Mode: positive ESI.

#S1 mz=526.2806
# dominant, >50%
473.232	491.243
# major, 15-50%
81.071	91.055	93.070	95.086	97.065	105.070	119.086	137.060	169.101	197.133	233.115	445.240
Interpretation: Small ions: 169.101 C13H13+, 137.060 C8H9O2+, 105.070 C8H9+, 97.065 C6H9O+, 95.086 C7H11+, 93.070 C7H9+, 91.055 C7H7+. Commonly read as 91.055 (benzyl or tropylium), though other structures fit. No formula scored well. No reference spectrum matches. CE 27.5.

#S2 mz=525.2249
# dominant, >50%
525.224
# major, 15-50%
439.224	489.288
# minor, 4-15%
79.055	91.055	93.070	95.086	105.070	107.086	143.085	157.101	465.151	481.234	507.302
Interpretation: Mass differences fit C3H2O3 to 439.224. Small ions: 157.101 C12H13+, 143.085 C11H11+, 107.086 C8H11+, 105.070 C8H9+, 95.086 C7H11+, 93.070 C7H9+, 91.055 C7H7+. Commonly read as 91.055 (benzyl or tropylium), though other structures fit. No formula scored well. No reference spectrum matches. CE 27.5.

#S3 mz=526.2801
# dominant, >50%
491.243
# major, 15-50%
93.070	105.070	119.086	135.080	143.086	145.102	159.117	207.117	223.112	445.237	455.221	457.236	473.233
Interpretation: Ion formula probably C30H40NO7+. Estimated probability 0.82. CE 27.5.
Fragment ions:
- 93.070 C7H9+
- 105.070 C8H9+
- 119.086 C9H11+
- 135.080 C9H11O+
- 143.086 C11H11+
- 145.102 C11H13+
- 159.117 C12H15+
- 207.117 C16H15+
- 223.112 C16H15O+
- 445.237 C29H33O4+ loss of CH7NO3
- 473.233 C30H33O5+ loss of 2 H2O + NH3
- 491.243 C30H35O6+ loss of H2O + NH3

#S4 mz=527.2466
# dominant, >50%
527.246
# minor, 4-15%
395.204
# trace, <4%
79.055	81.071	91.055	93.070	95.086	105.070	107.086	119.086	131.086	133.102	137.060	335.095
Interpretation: Mass differences fit C5H8O4 to 395.204. Small ions: 137.060 C8H9O2+, 133.102 C10H13+, 131.086 C10H11+, 119.086 C9H11+, 107.086 C8H11+, 105.070 C8H9+, 95.086 C7H11+, 93.070 C7H9+, 91.055 C7H7+. Candidate ion formulas, none certain: C24H40NaO11+, score 0.37. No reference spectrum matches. CE 27.5.

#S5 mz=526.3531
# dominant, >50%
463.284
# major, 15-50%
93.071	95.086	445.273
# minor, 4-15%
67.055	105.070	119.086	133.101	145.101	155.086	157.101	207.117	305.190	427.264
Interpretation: Ion C32H48NO5+, likely [M+NH4]+ of C32H44O5; structure open. Estimated probability 0.84. CE 27.5.
Fragment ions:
- 67.055 C5H7+
- 93.071 C7H9+
- 95.086 C7H11+
- 105.070 C8H9+
- 119.086 C9H11+
- 133.101 C10H13+
- 145.101 C11H13+
- 155.086 C12H11+
- 157.101 C12H13+
- 207.117 C16H15+
- 305.190 C22H25O+
- 427.264 C30H35O2+ loss of C2H13NO3
- 463.284 C30H39O4+ loss of C2H9NO

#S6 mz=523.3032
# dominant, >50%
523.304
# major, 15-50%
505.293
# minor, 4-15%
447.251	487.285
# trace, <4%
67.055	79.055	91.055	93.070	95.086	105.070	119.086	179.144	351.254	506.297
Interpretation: Ion formula probably C30H44NaO6+. Estimated probability 0.85. CE 27.5.
Fragment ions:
- 67.055 C5H7+
- 79.055 C6H7+
- 91.055 C7H7+
- 93.070 C7H9+
- 95.086 C7H11+
- 105.070 C8H9+
- 119.086 C9H11+
- 179.144 C12H19O+
- 351.254 C21H35O4+ loss of C9H9NaO2
- 447.251 C27H36NaO4+ loss of C3H8O2
- 505.293 C30H42NaO5+ loss of H2O
- 523.304 C30H44NaO6+ (precursor)

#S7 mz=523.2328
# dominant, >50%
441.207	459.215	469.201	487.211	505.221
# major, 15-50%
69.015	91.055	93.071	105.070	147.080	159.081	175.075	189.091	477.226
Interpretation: Ion C30H35O8+, likely [M+H]+ of C30H34O8; structure open. Estimated probability 0.84. CE 27.5.
Fragment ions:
- 91.055 C7H7+
- 93.071 C7H9+
- 105.070 C8H9+
- 147.080 C10H11O+
- 159.081 C11H11O+
- 175.075 C11H11O2+
- 189.091 C12H13O2+
- 441.207 C29H29O4+ loss of CH6O4
- 469.201 C30H29O5+ loss of 3 H2O
- 487.211 C30H31O6+ loss of 2 H2O

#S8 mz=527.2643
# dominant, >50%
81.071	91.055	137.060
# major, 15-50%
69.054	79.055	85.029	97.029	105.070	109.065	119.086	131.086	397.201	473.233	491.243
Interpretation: Ion C30H39O8+, likely [M+H]+ of C30H38O8; structure open. Estimated probability 0.84. CE 27.5.
Fragment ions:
- 79.055 C6H7+
- 81.071 C6H9+
- 85.029 C4H5O2+
- 91.055 C7H7+
- 97.029 C5H5O2+
- 105.070 C8H9+
- 109.065 C7H9O+
- 119.086 C9H11+
- 131.086 C10H11+
- 137.060 C8H9O2+
- 397.201 C24H29O5+ loss of C6H10O3
- 473.233 C30H33O5+ loss of 3 H2O
- 491.243 C30H35O6+ loss of 2 H2O

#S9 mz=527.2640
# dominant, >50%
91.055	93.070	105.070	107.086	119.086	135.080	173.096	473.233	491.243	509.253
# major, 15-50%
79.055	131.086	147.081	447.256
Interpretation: Composition C30H39O8+; not identified further. Estimated probability 0.98. CE 27.5.
Fragment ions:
- 79.055 C6H7+
- 91.055 C7H7+
- 93.070 C7H9+
- 105.070 C8H9+
- 107.086 C8H11+
- 119.086 C9H11+
- 131.086 C10H11+
- 135.080 C9H11O+
- 147.081 C10H11O+
- 173.096 C12H13O+
- 473.233 C30H33O5+ loss of 3 H2O
- 491.243 C30H35O6+ loss of 2 H2O

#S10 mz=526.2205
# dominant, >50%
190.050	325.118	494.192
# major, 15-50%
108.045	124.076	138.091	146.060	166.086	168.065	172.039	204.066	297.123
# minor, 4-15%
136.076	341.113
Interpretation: Ion C27H32N3O8+, likely [M+H]+ of C27H31N3O8; structure open. Estimated probability 0.78. CE 27.5.
Fragment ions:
- 108.045 C6H6NO+
- 124.076 C7H10NO+
- 136.076 C8H10NO+
- 138.091 C8H12NO+
- 146.060 C9H8NO+
- 166.086 C9H12NO2+
- 168.065 C8H10NO3+
- 172.039 C10H6NO2+
- 190.050 C10H8NO3+
- 204.066 C11H10NO3+
- 297.123 C17H17N2O3+
- 325.118 C18H17N2O4+
- 494.192 C26H28N3O7+ loss of CH4O

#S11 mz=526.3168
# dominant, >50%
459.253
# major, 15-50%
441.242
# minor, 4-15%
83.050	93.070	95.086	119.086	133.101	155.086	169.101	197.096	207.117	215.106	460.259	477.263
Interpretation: Ion formula probably C31H44NO6+. Estimated probability 0.82. CE 27.5.
Fragment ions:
- 83.050 C5H7O+
- 93.070 C7H9+
- 95.086 C7H11+
- 119.086 C9H11+
- 133.101 C10H13+
- 155.086 C12H11+
- 169.101 C13H13+
- 197.096 C14H13O+
- 207.117 C16H15+
- 215.106 C14H15O2+
- 441.242 C30H33O3+ loss of CH11NO3
- 459.253 C30H35O4+ loss of CH9NO2

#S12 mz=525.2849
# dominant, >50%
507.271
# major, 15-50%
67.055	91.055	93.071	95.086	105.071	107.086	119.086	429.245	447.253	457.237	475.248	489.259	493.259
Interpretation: Ion formula probably C31H41O7+. Estimated probability 0.84. CE 27.5.
Fragment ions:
- 67.055 C5H7+
- 91.055 C7H7+
- 93.071 C7H9+
- 95.086 C7H11+
- 105.071 C8H9+
- 107.086 C8H11+
- 119.086 C9H11+
- 447.253 C29H35O4+ loss of C2H6O3
- 475.248 C30H35O5+ loss of CH6O2
- 493.259 C30H37O6+ loss of CH4O

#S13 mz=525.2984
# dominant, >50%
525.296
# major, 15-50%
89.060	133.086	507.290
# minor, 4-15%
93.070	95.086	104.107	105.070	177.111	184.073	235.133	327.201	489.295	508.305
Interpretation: Mass differences fit H2O to 507.290. Small ions: 133.086 C6H13O3+, 105.070 C8H9+, 104.107 C5H14NO+, 95.086 C7H11+, 93.070 C7H9+, 89.060 C4H9O2+. Commonly read as 133.086 (polyethylene glycol unit), 104.107 (choline), 89.060 (polyethylene glycol unit), though other structures fit. No formula scored well. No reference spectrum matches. CE 27.5.

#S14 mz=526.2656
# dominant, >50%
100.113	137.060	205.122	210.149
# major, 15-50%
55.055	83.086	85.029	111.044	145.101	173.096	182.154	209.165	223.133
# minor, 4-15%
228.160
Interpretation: Small ions: 145.101 C11H13+, 111.044 C6H7O2+, 100.113 C6H14N+, 85.029 C4H5O2+, 83.086 C6H11+. No formula scored well. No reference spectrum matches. CE 27.5.

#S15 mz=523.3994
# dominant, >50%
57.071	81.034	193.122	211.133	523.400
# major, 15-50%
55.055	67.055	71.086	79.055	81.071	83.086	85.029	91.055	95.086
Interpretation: Ion formula probably C31H55O6+. Estimated probability 0.81. CE 27.5.
Fragment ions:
- 55.055 C4H7+
- 57.071 C4H9+
- 67.055 C5H7+
- 71.086 C5H11+
- 79.055 C6H7+
- 81.034 C5H5O+
- 81.071 C6H9+
- 83.086 C6H11+
- 85.029 C4H5O2+
- 91.055 C7H7+
- 95.086 C7H11+
- 193.122 C12H17O2+
- 211.133 C12H19O3+
- 523.400 C31H55O6+ (precursor)

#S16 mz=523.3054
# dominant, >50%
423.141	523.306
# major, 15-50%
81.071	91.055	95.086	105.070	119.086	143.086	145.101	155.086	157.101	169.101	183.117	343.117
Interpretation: Ion formula probably C32H43O6+. Estimated probability 0.84. CE 27.5.
Fragment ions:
- 81.071 C6H9+
- 91.055 C7H7+
- 95.086 C7H11+
- 105.070 C8H9+
- 119.086 C9H11+
- 143.086 C11H11+
- 145.101 C11H13+
- 155.086 C12H11+
- 157.101 C12H13+
- 169.101 C13H13+
- 183.117 C14H15+
- 343.117 C19H19O6+ loss of C13H24
- 523.306 C32H43O6+ (precursor)

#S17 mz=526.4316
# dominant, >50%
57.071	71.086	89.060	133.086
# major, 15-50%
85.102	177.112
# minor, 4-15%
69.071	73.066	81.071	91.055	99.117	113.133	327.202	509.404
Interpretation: Tentatively CCCCCCCCCCCCCOCCOCCOCCOCCOCCOCCOCCO or a related isomer (C27H56O8, [M+NH4]+). Likely class: Organooxygen compounds. Estimated probability 0.67. CE 27.5.
Chance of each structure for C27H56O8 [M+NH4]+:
- CCCCCCCCCCCCCOCCOCCOCCOCCOCCOCCOCCO 0.67
- CC(C)CCCCCCCCCCOCCOCCOCCOCCOCCOCCOCCO 0.04
- something else 0.29
Fragment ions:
- 57.071 C4H9+
- 69.071 C5H9+
- 71.086 C5H11+
- 73.066 C4H9O+
- 81.071 C6H9+
- 85.102 C6H13+
- 91.055 C7H7+
- 99.117 C7H15+
- 113.133 C8H17+
- 327.202 C14H31O8+ loss of C13H29N
- 509.404 C27H57O8+ loss of NH3

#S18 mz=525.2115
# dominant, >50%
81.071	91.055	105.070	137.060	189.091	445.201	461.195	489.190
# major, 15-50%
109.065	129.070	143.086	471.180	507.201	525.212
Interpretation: Ion formula probably C29H33O9+. Estimated probability 0.86. CE 27.5.
Fragment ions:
- 81.071 C6H9+
- 91.055 C7H7+
- 105.070 C8H9+
- 109.065 C7H9O+
- 129.070 C10H9+
- 137.060 C8H9O2+
- 143.086 C11H11+
- 189.091 C12H13O2+
- 445.201 C28H29O5+ loss of CH4O4
- 461.195 C28H29O6+ loss of CH2O2 + H2O
- 471.180 C29H27O6+ loss of 3 H2O
- 489.190 C29H29O7+ loss of 2 H2O
- 507.201 C29H31O8+ loss of H2O
- 525.212 C29H33O9+ (precursor)

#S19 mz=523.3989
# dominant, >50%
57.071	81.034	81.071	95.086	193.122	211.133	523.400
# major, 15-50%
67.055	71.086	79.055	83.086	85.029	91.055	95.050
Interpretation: Ion formula probably C31H55O6+. Estimated probability 0.81. CE 27.5.
Fragment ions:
- 57.071 C4H9+
- 67.055 C5H7+
- 71.086 C5H11+
- 79.055 C6H7+
- 81.034 C5H5O+
- 81.071 C6H9+
- 83.086 C6H11+
- 85.029 C4H5O2+
- 91.055 C7H7+
- 95.050 C6H7O+
- 95.086 C7H11+
- 193.122 C12H17O2+
- 211.133 C12H19O3+
- 523.400 C31H55O6+ (precursor)

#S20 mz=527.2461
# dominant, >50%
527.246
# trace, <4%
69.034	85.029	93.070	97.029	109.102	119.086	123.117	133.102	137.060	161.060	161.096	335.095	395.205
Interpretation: Ion formula probably C24H40NaO11+. Estimated probability 0.77. CE 27.5.
Fragment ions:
- 69.034 C4H5O+
- 85.029 C4H5O2+
- 93.070 C7H9+
- 97.029 C5H5O2+
- 109.102 C8H13+
- 119.086 C9H11+
- 123.117 C9H15+
- 133.102 C10H13+
- 137.060 C8H9O2+
- 161.060 C10H9O2+
- 161.096 C11H13O+
- 335.095 C11H20NaO10+ loss of C13H20O
- 395.205 C19H32NaO7+ loss of C5H8O4
- 527.246 C24H40NaO11+ (precursor)

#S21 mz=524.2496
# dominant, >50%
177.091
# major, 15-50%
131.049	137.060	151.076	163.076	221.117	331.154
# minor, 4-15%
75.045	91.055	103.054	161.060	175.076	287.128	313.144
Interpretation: [M+NH4]+ of C26H34O10; probably Icariside E4, COc1cc(C2Oc3c(OC)cc(CCCO)cc3C2CO)ccc1OC1OC(C)C(O)C(O)C1O or a near isomer. Estimated probability 0.76. CE 27.5.
Chance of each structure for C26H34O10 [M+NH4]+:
- Icariside E4, COc1cc(C2Oc3c(OC)cc(CCCO)cc3C2CO)ccc1OC1OC(C)C(O)C(O)C1O 0.23
- Dihydrodehydrodiconiferyl alcohol 9-O-, COc1cc(C2Oc3c(OC)cc(CCCO)cc3C2COC2OC(C)C(O)C(O)C2O)ccc1O 0.10
- COc1ccc(C2Oc3c(OC)cc(CCCO)cc3C2COC2OC(C)C(O)C(O)C2O)cc1O 0.07
- something else 0.60
Fragment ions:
- 75.045 C3H7O2+
- 91.055 C7H7+
- 103.054 C8H7+
- 131.049 C9H7O+
- 137.060 C8H9O2+
- 151.076 C9H11O2+
- 161.060 C10H9O2+
- 163.076 C10H11O2+
- 175.076 C11H11O2+
- 177.091 C11H13O2+
- 221.117 C13H17O3+
- 287.128 C17H19O4+
- 313.144 C19H21O4+
- 331.154 C19H23O5+ loss of C7H15NO5

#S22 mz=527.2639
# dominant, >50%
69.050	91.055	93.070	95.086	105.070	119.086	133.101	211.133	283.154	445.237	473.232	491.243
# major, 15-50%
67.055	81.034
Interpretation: Ion C30H39O8+, likely [M+H]+ of C30H38O8; structure open. Estimated probability 0.75. CE 27.5.
Fragment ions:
- 67.055 C5H7+
- 81.034 C5H5O+
- 91.055 C7H7+
- 93.070 C7H9+
- 95.086 C7H11+
- 105.070 C8H9+
- 119.086 C9H11+
- 133.101 C10H13+
- 211.133 C12H19O3+
- 283.154 C15H23O5+
- 445.237 C29H33O4+ loss of CH6O4
- 473.232 C30H33O5+ loss of 3 H2O
- 491.243 C30H35O6+ loss of 2 H2O

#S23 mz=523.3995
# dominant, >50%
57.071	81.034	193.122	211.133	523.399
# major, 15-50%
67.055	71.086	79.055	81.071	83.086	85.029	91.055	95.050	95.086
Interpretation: Ion formula probably C31H55O6+. Estimated probability 0.81. CE 27.5.
Fragment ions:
- 57.071 C4H9+
- 67.055 C5H7+
- 71.086 C5H11+
- 79.055 C6H7+
- 81.034 C5H5O+
- 81.071 C6H9+
- 83.086 C6H11+
- 85.029 C4H5O2+
- 91.055 C7H7+
- 95.050 C6H7O+
- 95.086 C7H11+
- 193.122 C12H17O2+
- 211.133 C12H19O3+
- 523.399 C31H55O6+ (precursor)

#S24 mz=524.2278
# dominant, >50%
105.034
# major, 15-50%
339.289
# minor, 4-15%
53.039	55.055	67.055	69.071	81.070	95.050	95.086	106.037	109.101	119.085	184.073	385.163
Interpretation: Small ions: 119.085 C9H11+, 109.101 C8H13+, 95.086 C7H11+, 95.050 C6H7O+, 81.070 C6H9+. Candidate ion formulas, none certain: C21H38N3O10S+, score 0.11. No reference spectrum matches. CE 27.5.

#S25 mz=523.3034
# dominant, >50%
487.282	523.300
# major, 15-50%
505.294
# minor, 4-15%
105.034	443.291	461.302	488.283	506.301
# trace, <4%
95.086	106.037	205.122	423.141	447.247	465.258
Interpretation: Mass differences fit H2O to 505.294. Small ions: 95.086 C7H11+. No formula scored well. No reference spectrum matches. CE 27.5.

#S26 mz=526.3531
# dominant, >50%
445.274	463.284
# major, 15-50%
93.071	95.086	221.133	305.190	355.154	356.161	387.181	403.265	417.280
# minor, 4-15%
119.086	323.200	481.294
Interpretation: Ion C32H48NO5+, likely [M+NH4]+ of C32H44O5; structure open. Estimated probability 0.83. CE 27.5.
Fragment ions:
- 93.071 C7H9+
- 95.086 C7H11+
- 119.086 C9H11+
- 221.133 C17H17+
- 305.190 C22H25O+
- 323.200 C22H27O2+
- 355.154 C21H23O5+ loss of C11H25N
- 356.161 C21H24O5+•
- 417.280 C29H37O2+ loss of C3H11NO3
- 445.274 C30H37O3+ loss of C2H11NO2
- 463.284 C30H39O4+ loss of C2H9NO

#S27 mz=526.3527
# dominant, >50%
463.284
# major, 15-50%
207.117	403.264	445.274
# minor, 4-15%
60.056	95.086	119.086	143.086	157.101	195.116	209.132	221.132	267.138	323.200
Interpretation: Ion C32H48NO5+, likely [M+NH4]+ of C32H44O5; structure open. Estimated probability 0.84. CE 27.5.
Fragment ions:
- 95.086 C7H11+
- 119.086 C9H11+
- 143.086 C11H11+
- 157.101 C12H13+
- 195.116 C15H15+
- 207.117 C16H15+
- 209.132 C16H17+
- 221.132 C17H17+
- 267.138 C18H19O2+
- 323.200 C22H27O2+
- 445.274 C30H37O3+ loss of C2H11NO2
- 463.284 C30H39O4+ loss of C2H9NO

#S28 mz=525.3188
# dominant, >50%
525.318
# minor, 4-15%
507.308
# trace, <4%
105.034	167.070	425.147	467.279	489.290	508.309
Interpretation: Ion formula probably C30H46NaO6+. Estimated probability 0.90. CE 27.5.
Chance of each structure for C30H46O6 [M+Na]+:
- Resinacein C, CC(=CCCC(C)(O)C1CC(O)C2(C)C3=C(C(=O)CC12C)C1(C)CCC(O)C(C)(C)C1CC3)C(=O)O 0.20
- CC(C)C(C)C1OC1C(C)(O)C1CCC2(O)C3=CC(=O)C4CC(O)C(O)C5CCC3(CCC12C)C45C 0.05
- Ganolucidate F, CC(=CC(O)CC(C)C1CC(O)C2(C)C3=C(C(=O)CC12C)C1(C)CCC(O)C(C)(C)C1CC3)C(=O)O 0.05
- something else 0.70
Fragment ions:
- 105.034 C7H5O+
- 167.070 C9H11O3+
- 507.308 C30H44NaO5+ loss of H2O
- 525.318 C30H46NaO6+ (precursor)

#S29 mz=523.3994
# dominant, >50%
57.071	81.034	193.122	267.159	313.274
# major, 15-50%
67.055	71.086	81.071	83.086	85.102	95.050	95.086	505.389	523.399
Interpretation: Ion C31H55O6+, likely [M+H]+ of C31H54O6; structure open. Estimated probability 0.82. CE 27.5.
Fragment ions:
- 57.071 C4H9+
- 67.055 C5H7+
- 71.086 C5H11+
- 81.034 C5H5O+
- 81.071 C6H9+
- 83.086 C6H11+
- 85.102 C6H13+
- 95.050 C6H7O+
- 95.086 C7H11+
- 193.122 C12H17O2+
- 267.159 C15H23O4+
- 313.274 C19H37O3+
- 505.389 C31H53O5+ loss of H2O
- 523.399 C31H55O6+ (precursor)

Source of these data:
Study organism: Schisandra chinensis
Acquired on: Q Exactive
Data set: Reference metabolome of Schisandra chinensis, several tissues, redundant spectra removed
